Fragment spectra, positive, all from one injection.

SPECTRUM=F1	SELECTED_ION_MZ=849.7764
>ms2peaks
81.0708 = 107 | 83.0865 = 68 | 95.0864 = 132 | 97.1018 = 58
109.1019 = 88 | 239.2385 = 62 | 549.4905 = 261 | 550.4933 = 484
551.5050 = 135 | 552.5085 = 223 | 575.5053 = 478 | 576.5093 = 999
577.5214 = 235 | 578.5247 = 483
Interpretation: Composition C53H102NO6+; not identified further. The selected precursor is its M+1 isotope peak. Elutes at 17.7 min. CE 25.

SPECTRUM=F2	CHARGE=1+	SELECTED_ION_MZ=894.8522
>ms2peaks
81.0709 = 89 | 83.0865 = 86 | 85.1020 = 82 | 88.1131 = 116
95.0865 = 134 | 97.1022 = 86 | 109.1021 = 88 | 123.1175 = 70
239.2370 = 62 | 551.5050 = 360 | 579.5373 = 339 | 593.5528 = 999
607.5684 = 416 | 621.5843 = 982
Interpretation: Composition C56H112NO6+; not identified further. Elutes at 17.7 min. CE 25.

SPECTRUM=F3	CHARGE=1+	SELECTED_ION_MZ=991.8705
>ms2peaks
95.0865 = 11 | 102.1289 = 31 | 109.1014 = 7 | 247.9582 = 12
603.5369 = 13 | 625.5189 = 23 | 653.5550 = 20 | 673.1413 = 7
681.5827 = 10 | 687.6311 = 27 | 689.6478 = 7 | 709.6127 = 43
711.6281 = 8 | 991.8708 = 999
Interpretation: Composition C63H116NaO6+; not identified further. This scan alone may not settle the call. Elutes at 17.8 min. CE 25.

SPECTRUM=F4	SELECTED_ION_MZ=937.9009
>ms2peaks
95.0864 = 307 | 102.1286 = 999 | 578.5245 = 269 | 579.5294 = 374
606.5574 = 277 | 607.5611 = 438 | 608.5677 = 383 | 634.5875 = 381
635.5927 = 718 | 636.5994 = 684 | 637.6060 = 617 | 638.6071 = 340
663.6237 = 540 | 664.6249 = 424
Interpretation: Tentative composition C59H118NO6+. The selected precursor is its M+1 isotope peak. Confidence 0.84. Elutes at 17.8 min. CE 25.

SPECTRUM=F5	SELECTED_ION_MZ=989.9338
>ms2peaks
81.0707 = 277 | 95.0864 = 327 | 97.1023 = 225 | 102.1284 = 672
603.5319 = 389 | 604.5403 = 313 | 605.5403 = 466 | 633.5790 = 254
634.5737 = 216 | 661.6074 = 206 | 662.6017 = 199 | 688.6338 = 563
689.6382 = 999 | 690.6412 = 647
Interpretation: Composition C63H122NO6+; not identified further. Class: Glycerolipids. The selected precursor is its M+1 isotope peak. Confidence 0.97. Elutes at 17.8 min. CE 25.

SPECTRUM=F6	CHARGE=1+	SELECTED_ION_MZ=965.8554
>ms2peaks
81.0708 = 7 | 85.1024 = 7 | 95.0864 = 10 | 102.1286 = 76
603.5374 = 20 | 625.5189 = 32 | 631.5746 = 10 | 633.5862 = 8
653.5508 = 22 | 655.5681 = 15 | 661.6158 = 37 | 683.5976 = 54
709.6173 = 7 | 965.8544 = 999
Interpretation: Tentative composition C61H114NaO6+. Elutes at 17.8 min. CE 25.

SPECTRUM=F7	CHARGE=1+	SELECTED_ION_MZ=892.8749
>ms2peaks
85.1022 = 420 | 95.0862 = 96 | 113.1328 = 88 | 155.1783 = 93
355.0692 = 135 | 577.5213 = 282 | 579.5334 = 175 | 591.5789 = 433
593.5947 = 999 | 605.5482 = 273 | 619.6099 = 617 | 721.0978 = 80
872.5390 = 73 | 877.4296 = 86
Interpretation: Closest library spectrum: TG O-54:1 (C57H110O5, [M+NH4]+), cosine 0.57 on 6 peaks; too weak to name it. Formula: undetermined. Low-mass fragments fit 95.0862 C7H11+, 85.1022 C6H13+. Elutes at 17.9 min. CE 25.

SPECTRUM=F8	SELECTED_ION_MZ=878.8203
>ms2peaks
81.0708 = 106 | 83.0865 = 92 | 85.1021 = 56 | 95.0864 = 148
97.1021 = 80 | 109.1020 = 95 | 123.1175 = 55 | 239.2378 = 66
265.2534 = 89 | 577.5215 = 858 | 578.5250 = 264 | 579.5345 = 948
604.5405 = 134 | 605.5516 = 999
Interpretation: Composition C55H108NO6+; not identified further. Elutes at 17.9 min. CE 25.

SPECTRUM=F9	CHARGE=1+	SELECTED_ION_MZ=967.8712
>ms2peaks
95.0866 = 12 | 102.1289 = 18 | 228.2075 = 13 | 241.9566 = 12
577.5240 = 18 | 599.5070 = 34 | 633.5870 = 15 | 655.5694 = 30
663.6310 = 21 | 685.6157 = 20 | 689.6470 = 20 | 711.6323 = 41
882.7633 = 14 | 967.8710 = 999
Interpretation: Tentative composition C61H116NaO6+. Elutes at 18.0 min. CE 25.
Assigned peaks: m/z 95.0866 C7H11+; m/z 577.5240 C37H69O4+; m/z 599.5070 C37H68NaO4+; m/z 655.5694 C41H76NaO4+; m/z 663.6310 C41H84NaO4+; m/z 685.6157 C43H82NaO4+; m/z 689.6470 C43H86NaO4+; m/z 711.6323 C45H84NaO4+; m/z 967.8710 C61H116NaO6+ precursor

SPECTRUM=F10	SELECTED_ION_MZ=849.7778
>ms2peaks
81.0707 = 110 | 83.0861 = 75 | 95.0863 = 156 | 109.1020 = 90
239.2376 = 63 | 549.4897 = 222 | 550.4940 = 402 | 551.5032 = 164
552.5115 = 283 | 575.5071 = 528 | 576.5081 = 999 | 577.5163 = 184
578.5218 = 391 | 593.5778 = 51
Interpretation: Composition C53H102NO6+; not identified further. The selected precursor is its M+1 isotope peak. Elutes at 18.1 min. CE 25.

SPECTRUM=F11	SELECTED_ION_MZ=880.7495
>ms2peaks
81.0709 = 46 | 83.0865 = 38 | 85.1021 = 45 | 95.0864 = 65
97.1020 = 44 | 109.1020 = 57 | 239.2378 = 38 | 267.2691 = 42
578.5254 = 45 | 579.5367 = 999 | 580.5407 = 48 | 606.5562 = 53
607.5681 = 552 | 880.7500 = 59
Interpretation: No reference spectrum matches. Formula: undetermined. Low-mass fragments fit 109.1020 C8H13+, 95.0864 C7H11+. The spectrum may be mixed. Elutes at 18.1 min. CE 25.

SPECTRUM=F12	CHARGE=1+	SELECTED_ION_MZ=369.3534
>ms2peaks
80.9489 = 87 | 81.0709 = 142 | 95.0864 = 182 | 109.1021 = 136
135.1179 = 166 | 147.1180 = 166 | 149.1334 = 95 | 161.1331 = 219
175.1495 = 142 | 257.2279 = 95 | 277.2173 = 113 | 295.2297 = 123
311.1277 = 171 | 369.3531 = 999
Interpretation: [M+H-H2O]+ of C27H46O; probably Cholesterol, CC(C)CCCC(C)C1CCC2C3CC=C4CC(O)CCC4(C)C3CCC12C or a near isomer. Class: Steroids and steroid derivatives. Confidence 0.89. Elutes at 18.2 min. CE 25.
Chance of each structure: Cholesterol, CC(C)CCCC(C)C1CCC2C3CC=C4CC(O)CCC4(C)C3CCC12C as [M+H-H2O]+ (48%); 5-beta-cholestan-3-beta,6-beta-diol, CC(C)CCCC(C)C1CCC2C3CC(O)C4CC(O)CCC4(C)C3CCC12C as [M+H-2H2O]+ (11%); CCCCCCC(C)C1CCC2C3CC=C4CC(O)CCC4(C)C3CCC12C as [M+H-H2O]+ (10%); 5beta-cholestane-3alpha,7alpha-diol, CC(C)CCCC(C)C1CCC2C3C(O)CC4CC(O)CCC4(C)C3CCC12C as [M+H-2H2O]+ (4%); other (27%)
Assigned peaks: m/z 81.0709 C6H9+; m/z 95.0864 C7H11+; m/z 109.1021 C8H13+; m/z 135.1179 C10H15+; m/z 147.1180 C11H15+; m/z 149.1334 C11H17+; m/z 161.1331 C12H17+; m/z 175.1495 C13H19+ (C14H26 lost); m/z 257.2279 C19H29+ (C8H16 lost); m/z 369.3531 C27H45+ precursor

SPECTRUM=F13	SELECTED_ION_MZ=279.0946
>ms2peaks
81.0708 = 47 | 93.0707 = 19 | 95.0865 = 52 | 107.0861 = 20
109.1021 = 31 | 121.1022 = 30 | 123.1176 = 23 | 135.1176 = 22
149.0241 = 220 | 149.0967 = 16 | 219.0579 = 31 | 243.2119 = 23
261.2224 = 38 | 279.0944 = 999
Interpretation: Tentative composition C18H16OP+. The spectrum may be mixed. Elutes at 18.2 min. CE 25.

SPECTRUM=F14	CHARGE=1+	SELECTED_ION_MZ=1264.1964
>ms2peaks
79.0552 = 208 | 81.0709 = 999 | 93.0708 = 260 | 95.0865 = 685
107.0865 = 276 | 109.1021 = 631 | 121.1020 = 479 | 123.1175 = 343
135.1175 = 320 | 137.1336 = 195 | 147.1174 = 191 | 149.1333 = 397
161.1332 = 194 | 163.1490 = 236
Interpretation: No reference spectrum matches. Formula: undetermined. Low-mass fragments fit 163.1490 C12H19+, 161.1332 C12H17+, 149.1333 C11H17+, 137.1336 C10H17+, 135.1175 C10H15+, 123.1175 C9H15+, 121.1020 C9H13+, 109.1021 C8H13+, 107.0865 C8H11+, 95.0865 C7H11+, 93.0708 C7H9+, 81.0709 C6H9+, 79.0552 C6H7+. Elutes at 18.3 min. CE 25.

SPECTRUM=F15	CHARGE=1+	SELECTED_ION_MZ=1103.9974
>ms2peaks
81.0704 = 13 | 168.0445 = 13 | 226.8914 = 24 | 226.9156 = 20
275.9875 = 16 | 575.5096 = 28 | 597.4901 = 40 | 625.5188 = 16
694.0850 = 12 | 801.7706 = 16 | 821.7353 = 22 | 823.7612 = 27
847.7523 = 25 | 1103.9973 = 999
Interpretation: Tentative composition C71H132NaO6+. Another ion of the same compound would help confirm this. Elutes at 18.4 min. CE 25.

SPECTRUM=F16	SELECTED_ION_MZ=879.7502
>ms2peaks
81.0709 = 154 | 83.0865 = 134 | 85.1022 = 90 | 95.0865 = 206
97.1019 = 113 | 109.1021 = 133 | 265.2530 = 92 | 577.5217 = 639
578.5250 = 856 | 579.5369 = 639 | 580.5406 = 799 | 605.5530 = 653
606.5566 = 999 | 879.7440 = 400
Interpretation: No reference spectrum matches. Formula: undetermined. Low-mass fragments fit 109.1021 C8H13+, 97.1019 C7H13+, 95.0865 C7H11+, 85.1022 C6H13+, 83.0865 C6H11+, 81.0709 C6H9+. The spectrum may be mixed. Elutes at 18.5 min. CE 25.

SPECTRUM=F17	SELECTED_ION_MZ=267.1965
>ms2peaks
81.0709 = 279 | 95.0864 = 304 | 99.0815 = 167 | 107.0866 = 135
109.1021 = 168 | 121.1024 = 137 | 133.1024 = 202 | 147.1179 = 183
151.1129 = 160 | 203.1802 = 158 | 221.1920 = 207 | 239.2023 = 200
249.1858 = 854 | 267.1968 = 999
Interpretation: Composition C16H27O3+; not identified further. Confidence 1.00. Elutes at 18.6 min. CE 25.
Assigned peaks: m/z 81.0709 C6H9+ (C10H18O3 lost); m/z 95.0864 C7H11+ (C9H16O3 lost); m/z 99.0815 C6H11O+ (C10H16O2 lost); m/z 107.0866 C8H11+ (C8H16O3 lost); m/z 109.1021 C8H13+ (C8H14O3 lost); m/z 121.1024 C9H13+ (C7H14O3 lost); m/z 133.1024 C10H13+ (C6H14O3 lost); m/z 147.1179 C11H15+ (C5H12O3 lost); m/z 151.1129 C10H15O+ (C6H12O2 lost); m/z 203.1802 C15H23+ (CH2O2 + H2O lost); m/z 221.1920 C15H25O+ (CH2O2 lost); m/z 239.2023 C15H27O2+ (CO lost); m/z 267.1968 C16H27O3+ precursor

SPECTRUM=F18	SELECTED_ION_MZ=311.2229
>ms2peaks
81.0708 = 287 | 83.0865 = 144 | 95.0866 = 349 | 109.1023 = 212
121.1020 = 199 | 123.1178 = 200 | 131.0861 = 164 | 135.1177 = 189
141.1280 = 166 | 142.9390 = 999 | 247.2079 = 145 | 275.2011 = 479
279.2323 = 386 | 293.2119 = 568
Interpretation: Composition C18H31O4+; not identified further. Confidence 0.97. The spectrum may be mixed. Elutes at 18.7 min. CE 25.
Assigned peaks: m/z 81.0708 C6H9+; m/z 83.0865 C6H11+; m/z 95.0866 C7H11+; m/z 109.1023 C8H13+; m/z 121.1020 C9H13+ (C9H18O4 lost); m/z 123.1178 C9H15+ (C9H16O4 lost); m/z 131.0861 C10H11+ (C8H20O4 lost); m/z 135.1177 C10H15+ (C8H16O4 lost); m/z 141.1280 C9H17O+ (C9H14O3 lost); m/z 247.2079 C17H27O+ (CH2O2 + H2O lost)

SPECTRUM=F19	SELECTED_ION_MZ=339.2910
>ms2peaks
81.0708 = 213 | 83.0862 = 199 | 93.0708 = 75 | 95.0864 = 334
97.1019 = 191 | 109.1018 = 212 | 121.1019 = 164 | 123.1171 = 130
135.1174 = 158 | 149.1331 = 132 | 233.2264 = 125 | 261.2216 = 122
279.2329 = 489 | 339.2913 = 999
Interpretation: Composition C21H39O3+; not identified further. May be an in-source fragment. Confidence 1.00. Elutes at 19.1 min. CE 25.
Assigned peaks: m/z 81.0708 C6H9+; m/z 83.0862 C6H11+; m/z 93.0708 C7H9+; m/z 95.0864 C7H11+; m/z 97.1019 C7H13+; m/z 109.1018 C8H13+; m/z 121.1019 C9H13+; m/z 123.1171 C9H15+; m/z 135.1174 C10H15+; m/z 149.1331 C11H17+ (C10H22O3 lost); m/z 339.2913 C21H39O3+ precursor

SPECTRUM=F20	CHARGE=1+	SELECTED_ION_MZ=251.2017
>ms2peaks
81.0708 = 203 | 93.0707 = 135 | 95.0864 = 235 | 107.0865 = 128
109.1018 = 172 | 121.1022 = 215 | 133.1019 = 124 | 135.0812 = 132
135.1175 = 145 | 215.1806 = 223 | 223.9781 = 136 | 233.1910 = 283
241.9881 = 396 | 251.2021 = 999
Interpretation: Composition C16H27O2+; not identified further. Confidence 1.00. Elutes at 19.2 min. CE 25.
Assigned peaks: m/z 81.0708 C6H9+ (C10H18O2 lost); m/z 93.0707 C7H9+ (C9H18O2 lost); m/z 95.0864 C7H11+ (C9H16O2 lost); m/z 107.0865 C8H11+ (C8H16O2 lost); m/z 109.1018 C8H13+ (C8H14O2 lost); m/z 121.1022 C9H13+ (C7H14O2 lost); m/z 133.1019 C10H13+ (C6H14O2 lost); m/z 135.0812 C9H11O+ (C7H16O lost); m/z 135.1175 C10H15+ (C6H12O2 lost); m/z 215.1806 C16H23+ (2 H2O lost); m/z 233.1910 C16H25O+ (H2O lost); m/z 251.2021 C16H27O2+ precursor

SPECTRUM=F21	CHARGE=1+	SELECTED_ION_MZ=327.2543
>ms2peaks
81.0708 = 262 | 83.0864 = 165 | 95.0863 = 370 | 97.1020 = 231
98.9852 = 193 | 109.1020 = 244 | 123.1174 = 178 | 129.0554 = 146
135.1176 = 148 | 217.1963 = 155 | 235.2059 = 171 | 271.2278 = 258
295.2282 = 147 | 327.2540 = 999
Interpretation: Composition C19H35O4+; not identified further. This scan alone may not settle the call. Confidence 0.95. Elutes at 19.2 min. CE 25.
Assigned peaks: m/z 81.0708 C6H9+; m/z 83.0864 C6H11+; m/z 95.0863 C7H11+; m/z 97.1020 C7H13+; m/z 109.1020 C8H13+; m/z 123.1174 C9H15+; m/z 129.0554 C6H9O3+ (C13H26O lost); m/z 135.1176 C10H15+ (C9H20O4 lost); m/z 217.1963 C16H25+ (C3H10O4 lost); m/z 295.2282 C18H31O3+ (CH4O lost); m/z 327.2540 C19H35O4+ precursor

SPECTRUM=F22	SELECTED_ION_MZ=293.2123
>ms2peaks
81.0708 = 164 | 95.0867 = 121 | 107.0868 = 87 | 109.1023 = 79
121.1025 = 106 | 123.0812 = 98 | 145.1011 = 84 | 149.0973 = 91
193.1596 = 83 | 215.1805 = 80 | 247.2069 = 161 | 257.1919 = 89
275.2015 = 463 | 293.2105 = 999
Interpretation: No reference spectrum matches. Formula: undetermined. Losses from the precursor: H2O to 275.2015, 2 H2O to 257.1919, CH2O2 to 247.2069. Low-mass fragments fit 149.0973 C10H13O+, 123.0812 C8H11O+, 121.1025 C9H13+, 109.1023 C8H13+, 107.0868 C8H11+, 95.0867 C7H11+, 81.0708 C6H9+. Elutes at 19.4 min. CE 25.

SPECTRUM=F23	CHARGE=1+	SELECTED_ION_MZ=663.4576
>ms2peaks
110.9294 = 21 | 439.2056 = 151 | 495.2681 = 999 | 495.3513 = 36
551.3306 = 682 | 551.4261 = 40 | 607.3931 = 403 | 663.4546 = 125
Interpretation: Tentatively Tris(2,4-di-tert-butylphenyl)phosphate, CC(C)(C)c1ccc(OP(=O)(Oc2ccc(C(C)(C)C)cc2C(C)(C)C)Oc2ccc(C(C)(C)C)cc2C(C)(C)C)c(C(C)(C)C)c1 (C42H63O4P, [M+H]+). Class: Organic phosphoric acids and derivatives. Confidence 0.54. Elutes at 19.4 min. CE 25.
Chance of each structure for C42H63O4P [M+H]+: Tris(2,4-di-tert-butylphenyl)phosphate, CC(C)(C)c1ccc(OP(=O)(Oc2ccc(C(C)(C)C)cc2C(C)(C)C)Oc2ccc(C(C)(C)C)cc2C(C)(C)C)c(C(C)(C)C)c1 (54%); tris(3,5-ditert-butylphenyl) phosphate, CC(C)(C)c1cc(OP(=O)(Oc2cc(C(C)(C)C)cc(C(C)(C)C)c2)Oc2cc(C(C)(C)C)cc(C(C)(C)C)c2)cc(C(C)(C)C)c1 (4%); other (42%)
Assigned peaks: m/z 439.2056 C26H32O4P+; m/z 495.2681 C30H40O4P+ (C12H24 lost); m/z 663.4546 C42H64O4P+ precursor

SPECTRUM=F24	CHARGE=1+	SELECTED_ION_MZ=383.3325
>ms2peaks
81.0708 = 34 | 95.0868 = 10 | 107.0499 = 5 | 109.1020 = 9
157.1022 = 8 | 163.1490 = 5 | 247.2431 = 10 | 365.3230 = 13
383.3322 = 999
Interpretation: Tentatively 3,5-cholestadien-7-one, CC(C)CCCC(C)C1CCC2C3C(=O)C=C4C=CCCC4(C)C3CCC12C (C27H42O, [M+H]+). Class: Steroids and steroid derivatives. Confidence 0.51. Elutes at 19.5 min. CE 25.
Chance of each structure: 3,5-cholestadien-7-one, CC(C)CCCC(C)C1CCC2C3C(=O)C=C4C=CCCC4(C)C3CCC12C as [M+H]+ (51%); CC(C)CCCC(C)C1CCC2C3=CC=C4CC(=O)CCC4(C)C3CCC21C as [M+H]+ (13%); 7-Oxocholesterol, CC(C)CCCC(C)C1CCC2C3C(=O)C=C4CC(O)CCC4(C)C3CCC12C as [M+H-H2O]+ (4%); CC(C)CCCC(C)C1CCC2C3C(C=O)=C4C=CCCC4(C)C3CCC12C as [M+H]+ (4%); other (28%)
Assigned peaks: m/z 81.0708 C6H9+; m/z 95.0868 C7H11+; m/z 107.0499 C7H7O+; m/z 109.1020 C8H13+; m/z 157.1022 C12H13+; m/z 163.1490 C12H19+; m/z 247.2431 C18H31+ (C9H12O lost); m/z 365.3230 C27H41+ (H2O lost); m/z 383.3322 C27H43O+ precursor

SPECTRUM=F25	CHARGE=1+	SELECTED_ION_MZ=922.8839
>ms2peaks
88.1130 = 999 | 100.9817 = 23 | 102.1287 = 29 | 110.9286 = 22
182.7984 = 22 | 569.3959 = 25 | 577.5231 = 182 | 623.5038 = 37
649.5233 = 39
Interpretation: Composition C58H116NO6+; not identified further. This scan alone may not settle the call. Confidence 0.97. Elutes at 19.5 min. CE 25.

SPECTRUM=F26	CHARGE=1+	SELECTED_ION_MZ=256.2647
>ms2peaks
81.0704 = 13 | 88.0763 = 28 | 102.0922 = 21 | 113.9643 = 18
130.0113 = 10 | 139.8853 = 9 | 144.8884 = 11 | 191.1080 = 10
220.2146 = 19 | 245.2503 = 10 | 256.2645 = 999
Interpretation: Composition C16H34NO+; not identified further. Elutes at 19.6 min. CE 25.

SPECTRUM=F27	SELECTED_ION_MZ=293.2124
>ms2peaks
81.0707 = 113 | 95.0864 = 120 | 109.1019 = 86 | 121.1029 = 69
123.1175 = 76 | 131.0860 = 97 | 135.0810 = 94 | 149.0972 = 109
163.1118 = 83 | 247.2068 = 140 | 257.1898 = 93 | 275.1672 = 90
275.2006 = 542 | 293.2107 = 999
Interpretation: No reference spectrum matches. Formula: undetermined. Losses from the precursor: CH2O2 to 247.2068. Low-mass fragments fit 149.0972 C10H13O+, 131.0860 C10H11+, 123.1175 C9H15+, 109.1019 C8H13+, 95.0864 C7H11+, 81.0707 C6H9+. Elutes at 19.8 min. CE 25.

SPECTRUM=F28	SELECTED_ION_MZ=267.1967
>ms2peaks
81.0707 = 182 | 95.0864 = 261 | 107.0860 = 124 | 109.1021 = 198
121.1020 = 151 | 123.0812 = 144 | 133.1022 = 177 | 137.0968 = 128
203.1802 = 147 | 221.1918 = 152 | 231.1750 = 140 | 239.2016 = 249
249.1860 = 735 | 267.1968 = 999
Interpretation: Composition C16H27O3+; not identified further. Confidence 1.00. Elutes at 20.1 min. CE 25.
Assigned peaks: m/z 81.0707 C6H9+ (C10H18O3 lost); m/z 95.0864 C7H11+ (C9H16O3 lost); m/z 107.0860 C8H11+ (C8H16O3 lost); m/z 109.1021 C8H13+ (C8H14O3 lost); m/z 121.1020 C9H13+ (C7H14O3 lost); m/z 123.0812 C8H11O+ (C8H16O2 lost); m/z 133.1022 C10H13+ (C6H14O3 lost); m/z 137.0968 C9H13O+ (C7H14O2 lost); m/z 203.1802 C15H23+ (CH2O2 + H2O lost); m/z 221.1918 C15H25O+ (CH2O2 lost); m/z 267.1968 C16H27O3+ precursor

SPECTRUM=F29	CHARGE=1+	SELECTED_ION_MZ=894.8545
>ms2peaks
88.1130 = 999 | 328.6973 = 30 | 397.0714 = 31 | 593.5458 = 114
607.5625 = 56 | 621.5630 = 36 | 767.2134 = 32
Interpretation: Composition C56H112NO6+; not identified further. Class: Glycerolipids. This scan alone may not settle the call. Confidence 0.96. Elutes at 20.2 min. CE 25.

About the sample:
Sample origin: Mus musculus
Mass spectrometer: Thermo Q Exactive Plus Orbitrap
Material: liver
Method: positive mode, reversed phase C18
Treatment: high-fat diet
Genotype: LBP overexpression knock-in (LBP KI/KI)
Time: 16 weeks
Sample: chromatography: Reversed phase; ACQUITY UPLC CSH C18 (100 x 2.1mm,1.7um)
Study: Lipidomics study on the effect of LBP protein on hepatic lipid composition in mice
